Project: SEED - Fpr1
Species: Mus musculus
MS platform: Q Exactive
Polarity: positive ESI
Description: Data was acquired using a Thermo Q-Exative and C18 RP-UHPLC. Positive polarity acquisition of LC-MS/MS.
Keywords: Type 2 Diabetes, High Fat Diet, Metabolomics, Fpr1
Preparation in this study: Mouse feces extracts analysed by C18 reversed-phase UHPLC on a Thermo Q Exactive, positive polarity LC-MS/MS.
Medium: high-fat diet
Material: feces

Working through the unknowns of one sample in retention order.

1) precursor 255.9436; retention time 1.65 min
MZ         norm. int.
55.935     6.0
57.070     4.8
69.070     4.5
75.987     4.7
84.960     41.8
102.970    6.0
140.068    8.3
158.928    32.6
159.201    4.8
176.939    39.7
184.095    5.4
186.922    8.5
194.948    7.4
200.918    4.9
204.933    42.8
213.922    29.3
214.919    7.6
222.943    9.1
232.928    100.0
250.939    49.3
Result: Likely inorganic or metal-containing ion. Estimated probability 0.80.

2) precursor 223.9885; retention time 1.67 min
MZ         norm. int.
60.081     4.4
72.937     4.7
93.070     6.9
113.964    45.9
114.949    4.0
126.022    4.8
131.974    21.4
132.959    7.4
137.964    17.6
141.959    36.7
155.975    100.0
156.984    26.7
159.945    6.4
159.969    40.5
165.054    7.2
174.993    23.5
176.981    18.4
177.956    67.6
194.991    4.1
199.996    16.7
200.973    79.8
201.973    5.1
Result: Likely inorganic or metal-containing ion. Estimated probability 0.80.

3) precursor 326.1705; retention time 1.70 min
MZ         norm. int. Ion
79.871     2.4
84.081     2.2
95.060     2.6
110.072    7.8        C5H8N3+
164.096    2.1
233.014    5.3
233.035    5.8
253.154    4.2        C13H21N2O3+ (C2H3NO2 lost)
261.008    8.6
261.032    2.3
262.153    7.6
265.154    3.7
277.761    2.1
280.165    100.0      C14H22N3O3+ (CH2O2 lost)
281.167    4.9
308.026    10.6
309.011    2.6
326.171    80.9       C15H24N3O5+ precursor
Result: Ion C15H24N3O5+, likely [M+H]+ of C15H23N3O5; structure open. Estimated probability 0.81.

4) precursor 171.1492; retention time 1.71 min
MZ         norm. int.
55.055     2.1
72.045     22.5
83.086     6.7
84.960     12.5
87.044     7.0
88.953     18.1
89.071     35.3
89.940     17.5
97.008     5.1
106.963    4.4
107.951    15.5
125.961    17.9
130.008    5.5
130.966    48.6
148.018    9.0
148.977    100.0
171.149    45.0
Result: Tentative composition C9H19N2O+. Some main peaks are unassigned, so the spectrum may be mixed.

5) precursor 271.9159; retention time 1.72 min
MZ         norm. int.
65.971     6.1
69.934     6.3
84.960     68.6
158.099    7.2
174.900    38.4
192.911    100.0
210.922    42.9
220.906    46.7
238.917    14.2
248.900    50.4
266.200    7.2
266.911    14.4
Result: Likely inorganic or metal-containing ion. Estimated probability 0.80.

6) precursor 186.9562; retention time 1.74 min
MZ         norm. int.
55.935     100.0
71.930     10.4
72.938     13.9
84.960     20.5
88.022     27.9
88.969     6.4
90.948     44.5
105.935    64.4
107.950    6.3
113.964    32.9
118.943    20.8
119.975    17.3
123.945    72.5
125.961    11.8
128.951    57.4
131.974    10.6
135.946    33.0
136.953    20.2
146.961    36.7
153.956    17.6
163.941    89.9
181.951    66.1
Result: Likely inorganic or metal-containing ion. Estimated probability 0.80.

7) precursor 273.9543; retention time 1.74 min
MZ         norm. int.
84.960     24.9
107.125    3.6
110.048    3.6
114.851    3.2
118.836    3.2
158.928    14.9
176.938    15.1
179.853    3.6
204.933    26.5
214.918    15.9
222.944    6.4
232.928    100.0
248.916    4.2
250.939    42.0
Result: Likely inorganic or metal-containing ion. Estimated probability 0.80.

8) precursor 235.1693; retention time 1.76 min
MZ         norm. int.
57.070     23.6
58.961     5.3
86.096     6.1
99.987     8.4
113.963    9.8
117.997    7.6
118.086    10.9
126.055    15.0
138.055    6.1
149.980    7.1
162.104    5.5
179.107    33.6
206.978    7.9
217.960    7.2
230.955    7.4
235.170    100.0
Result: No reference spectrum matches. No confident formula. Neutral losses: C4H8 to 179.107. Fragments with one fitting formula: 86.096 C5H12N+, 57.070 C4H9+. Possible markers: 86.096 (leucine or isoleucine immonium).

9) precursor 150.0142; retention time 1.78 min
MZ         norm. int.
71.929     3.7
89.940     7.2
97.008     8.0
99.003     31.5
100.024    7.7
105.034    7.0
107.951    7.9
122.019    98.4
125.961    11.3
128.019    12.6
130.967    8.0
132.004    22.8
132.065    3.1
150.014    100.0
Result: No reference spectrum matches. No confident formula. Neutral losses: H2O to 132.004, CO to 122.019.

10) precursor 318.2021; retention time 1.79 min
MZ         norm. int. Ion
60.045     3.9
72.081     8.2        C4H10N+
78.972     3.6
86.097     33.1       C5H12N+
87.055     4.7        C3H7N2O+
136.047    4.0
159.113    28.1       C7H15N2O2+
173.129    100.0      C8H17N2O2+
201.124    22.8       C9H17N2O3+
Result: Tentatively Ser-Val-Leu, CC(C)CC(NC(=O)C(NC(=O)C(N)CO)C(C)C)C(=O)O or a related isomer (C14H27N3O5, [M+H]+). Estimated probability 0.51.
Candidates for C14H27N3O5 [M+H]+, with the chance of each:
Ser-Val-Ile, CCC(C)C(NC(=O)C(NC(=O)C(N)CO)C(C)C)C(=O)O 0.20
Ser-Val-Leu, CC(C)CC(NC(=O)C(NC(=O)C(N)CO)C(C)C)C(=O)O 0.15
Ser-Leu-Val, CC(C)CC(NC(=O)C(N)CO)C(=O)NC(C(=O)O)C(C)C 0.07
other 0.58

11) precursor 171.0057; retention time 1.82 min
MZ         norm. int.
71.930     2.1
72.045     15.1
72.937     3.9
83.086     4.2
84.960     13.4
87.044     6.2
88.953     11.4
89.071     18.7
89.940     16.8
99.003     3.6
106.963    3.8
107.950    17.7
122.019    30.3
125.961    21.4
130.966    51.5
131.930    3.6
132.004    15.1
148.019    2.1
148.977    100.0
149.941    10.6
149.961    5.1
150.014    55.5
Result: Likely inorganic or metal-containing ion. Estimated probability 0.80.

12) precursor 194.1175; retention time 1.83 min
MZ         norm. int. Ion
58.066     17.7       C3H8N+
107.049    1.7
135.044    54.4       C8H7O2+ (C3H9N lost)
136.048    3.1
170.973    2.3
194.118    100.0      C11H16NO2+ precursor
Result: Tentatively (4-carboxyphenyl)methyl-trimethylazanium, C[N+](C)(C)Cc1ccc(C(=O)O)cc1 or a related isomer (C11H16NO2, [M]+). Estimated probability 0.52.
Candidates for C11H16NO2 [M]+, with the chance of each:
(4-carboxyphenyl)methyl-trimethylazanium, C[N+](C)(C)Cc1ccc(C(=O)O)cc1 0.35
(3-carboxyphenyl)methyl-trimethylazanium, C[N+](C)(C)Cc1cccc(C(=O)O)c1 0.06
other 0.59

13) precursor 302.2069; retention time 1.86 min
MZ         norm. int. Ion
70.066     4.1        C4H8N+
72.081     3.8
84.960     3.8
86.097     68.6       C5H12N+
157.134    100.0      C8H17N2O+
185.129    25.9       C9H17N2O2+
247.014    4.2
299.857    5.3
Result: Tentatively Ala-Ile-Val, CCC(C)C(NC(=O)C(C)N)C(=O)NC(C(=O)O)C(C)C or a related isomer (C14H27N3O4, [M+H]+). Estimated probability 0.58.
Candidates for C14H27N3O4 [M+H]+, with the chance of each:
Ala-Ile-Val, CCC(C)C(NC(=O)C(C)N)C(=O)NC(C(=O)O)C(C)C 0.58
Ala-Leu-Val, CC(C)CC(NC(=O)C(C)N)C(=O)NC(C(=O)O)C(C)C 0.06
other 0.36

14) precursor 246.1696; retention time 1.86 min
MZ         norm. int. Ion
70.065     6.0        C4H8N+
74.890     4.7
85.028     100.0      C4H5O2+
85.040     32.4
86.096     13.4       C5H12N+
124.087    21.0
178.042    7.8
185.129    6.6
187.097    6.9        C9H15O4+ (C3H9N lost)
225.967    7.2
230.925    5.1
246.170    27.0       C12H24NO4+ precursor
Result: Tentative composition C12H24NO4+. Estimated probability 0.84.

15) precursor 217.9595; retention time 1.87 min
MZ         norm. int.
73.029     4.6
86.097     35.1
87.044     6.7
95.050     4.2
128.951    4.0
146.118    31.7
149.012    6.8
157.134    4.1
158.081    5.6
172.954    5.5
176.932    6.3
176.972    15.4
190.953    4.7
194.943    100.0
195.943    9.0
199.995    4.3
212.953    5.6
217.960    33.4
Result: Likely inorganic or metal-containing ion. Estimated probability 0.80.

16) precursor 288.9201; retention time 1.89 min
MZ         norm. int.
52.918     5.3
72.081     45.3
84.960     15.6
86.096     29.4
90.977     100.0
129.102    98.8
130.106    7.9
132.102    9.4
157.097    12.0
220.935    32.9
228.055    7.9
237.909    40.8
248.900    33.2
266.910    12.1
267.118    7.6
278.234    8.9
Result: Likely inorganic or metal-containing ion. Estimated probability 0.80.

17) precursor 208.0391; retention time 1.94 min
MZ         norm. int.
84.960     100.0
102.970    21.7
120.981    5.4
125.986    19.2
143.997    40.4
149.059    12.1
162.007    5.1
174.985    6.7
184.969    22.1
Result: Likely calcium adduct ion: CaC7H10N3O2+. Estimated probability 0.66.

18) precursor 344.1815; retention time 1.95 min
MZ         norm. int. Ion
68.064     4.1
70.065     19.2       C4H8N+
72.048     4.8
72.081     11.8       C4H10N+
80.877     5.0
89.060     21.4       C4H9O2+
89.068     4.4
102.055    9.6        C4H8NO2+
116.071    100.0      C5H10NO2+
117.951    4.2
133.086    7.5        C6H13O3+
136.035    4.9
141.102    4.9        C7H13N2O+
142.085    7.4        C7H12NO2+
156.102    10.5       C8H14NO2+
201.123    89.3       C9H17N2O3+
232.928    5.1
298.759    4.6
Result: Tentatively Asp-Ile-Pro, CCC(C)C(NC(=O)C(N)CC(=O)O)C(=O)N1CCCC1C(=O)O or a related isomer (C15H25N3O6, [M+H]+). Estimated probability 0.52.
Candidates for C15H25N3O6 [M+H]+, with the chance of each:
Asp-Ile-Pro, CCC(C)C(NC(=O)C(N)CC(=O)O)C(=O)N1CCCC1C(=O)O 0.44
Asp-Leu-Pro, CC(C)CC(NC(=O)C(N)CC(=O)O)C(=O)N1CCCC1C(=O)O 0.05
other 0.51

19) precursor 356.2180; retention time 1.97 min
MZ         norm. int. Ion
78.962     3.0
90.977     17.8
95.061     6.1        C5H7N2+
110.071    43.4       C5H8N3+
112.087    3.6        C5H10N3+
156.077    18.8       C6H10N3O2+
159.954    3.7
164.834    3.4
310.211    20.6
340.685    4.2
356.218    100.0      C17H30N3O5+ precursor
Result: Ion C17H30N3O5+, likely [M+H]+ of C17H29N3O5; structure open. A better scan would help confirm this. Estimated probability 0.81.

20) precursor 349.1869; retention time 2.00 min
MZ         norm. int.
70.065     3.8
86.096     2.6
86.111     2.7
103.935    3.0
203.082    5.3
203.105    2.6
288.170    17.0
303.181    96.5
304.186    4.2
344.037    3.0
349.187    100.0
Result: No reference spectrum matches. Formula candidates: C17H25N4O4+ (75% of fragment height). If right, neutral C17H24N4O4, [M+H]+. If C17H25N4O4+: main product ions: 303.181 C16H23N4O2+, 288.170 C16H22N3O2+, 203.082 C11H11N2O2+. Neutral losses: CH2O2 to 303.181.

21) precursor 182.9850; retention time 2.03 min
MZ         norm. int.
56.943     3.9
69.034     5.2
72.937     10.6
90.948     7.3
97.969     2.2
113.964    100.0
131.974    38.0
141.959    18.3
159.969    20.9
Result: Likely inorganic or metal-containing ion. Estimated probability 0.80.

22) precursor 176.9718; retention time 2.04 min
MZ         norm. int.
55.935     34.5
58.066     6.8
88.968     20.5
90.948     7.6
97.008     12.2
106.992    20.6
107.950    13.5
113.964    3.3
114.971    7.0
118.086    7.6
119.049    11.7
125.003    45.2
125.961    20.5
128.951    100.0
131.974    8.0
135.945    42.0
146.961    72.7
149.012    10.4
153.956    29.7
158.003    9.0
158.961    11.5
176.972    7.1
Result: Likely inorganic or metal-containing ion. Estimated probability 0.80.
